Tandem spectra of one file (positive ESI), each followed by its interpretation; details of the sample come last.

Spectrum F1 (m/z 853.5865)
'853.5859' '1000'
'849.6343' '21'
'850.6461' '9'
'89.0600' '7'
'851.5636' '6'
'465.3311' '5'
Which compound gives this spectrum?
Ion formula probably C42H86NaO15+. Another ion of the same compound would help confirm this. RT 417 s.

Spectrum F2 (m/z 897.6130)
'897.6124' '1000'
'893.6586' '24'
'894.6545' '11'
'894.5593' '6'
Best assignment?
Ion formula probably C44H90NaO16+. Another ion of the same compound would help confirm this. RT 417 s.

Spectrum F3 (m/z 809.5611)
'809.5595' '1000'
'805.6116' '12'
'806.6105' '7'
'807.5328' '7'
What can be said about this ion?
Ion formula probably C40H82NaO14+. Another ion of the same compound would help confirm this. RT 421 s.

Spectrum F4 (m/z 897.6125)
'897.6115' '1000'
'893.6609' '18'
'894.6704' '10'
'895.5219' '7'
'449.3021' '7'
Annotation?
Ion formula probably C44H90NaO16+. Another ion of the same compound would help confirm this. RT 419 s.

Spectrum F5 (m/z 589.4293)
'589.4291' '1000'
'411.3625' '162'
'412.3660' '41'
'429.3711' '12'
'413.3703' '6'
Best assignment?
Ion formula probably C30H62NaO9+. Another ion of the same compound would help confirm this. RT 425 s.

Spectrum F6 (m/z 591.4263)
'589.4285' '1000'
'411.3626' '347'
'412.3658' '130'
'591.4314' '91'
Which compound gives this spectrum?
Ion C35H59O7+, likely [M+H]+ of C35H58O7; structure open. Some main peaks are unassigned, so the spectrum may be mixed. RT 424 s.

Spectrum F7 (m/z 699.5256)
'699.5268' '1000' [C36H75O12+ precursor]
'133.0847' '565'
'89.0591' '555' [C4H9O2+]
'177.1122' '323' [C8H17O4+]
'221.1361' '193'
'285.2803' '172'
'329.3062' '155' [C20H41O3+]
'241.2496' '105'
'85.1013' '97' [C6H13+]
'197.2249' '93'
'117.0908' '92' [C6H13O2+]
'161.1181' '89' [C8H17O3+]
'309.1917' '89' [C14H29O7+]
'353.2186' '84' [C16H33O8+]
'286.2793' '83'
'503.3053' '79' [C22H47O12+]
'87.0449' '77' [C4H7O2+]
'328.2075' '61'
'696.4453' '61'
'134.0901' '58'
'327.1998' '55' [C14H31O8+]
'97.0992' '51'
'479.3935' '51' [C26H55O7+]
'397.2405' '49'
'185.1312' '48'
'239.1553' '47'
'523.4247' '45'
'222.1428' '45'
'262.1970' '44'
'611.4686' '44'
'369.2335' '43'
'656.4690' '40'
'330.3021' '39'
'83.0841' '38'
'441.2654' '38'
'90.0655' '38'
Best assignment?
Ion C36H75O12+, likely [M+H]+ of C36H74O12; structure open. A better scan would help confirm this. (p = 0.70). RT 422 s.
Structure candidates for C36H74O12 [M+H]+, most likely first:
- 0.10 CCCCCCCCCCCCCCOCCOCCOCCOCCOCCOCCOCCOCCOCCOCCOCCO
- 0.03 CCCCCCCCCCCCOCCCCOCCOCCOCCOCCOCCOCCOCCOCCOCCOCCO
- 0.87 not listed

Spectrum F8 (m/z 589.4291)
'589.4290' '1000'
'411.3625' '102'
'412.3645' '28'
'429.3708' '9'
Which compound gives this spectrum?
Ion formula probably C30H62NaO9+. Another ion of the same compound would help confirm this. RT 426 s.
